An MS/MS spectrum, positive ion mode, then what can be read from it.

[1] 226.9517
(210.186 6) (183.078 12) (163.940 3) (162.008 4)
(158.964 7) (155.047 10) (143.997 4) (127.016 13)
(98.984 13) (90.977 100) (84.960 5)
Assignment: Likely salt cluster ion: C3H3O6Na4+. tR 184 s.

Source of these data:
Species: Homo sapiens
MS platform: Q Exactive
Material: serum
Title: U19 T1000 Serum Untargeted Metabolomics
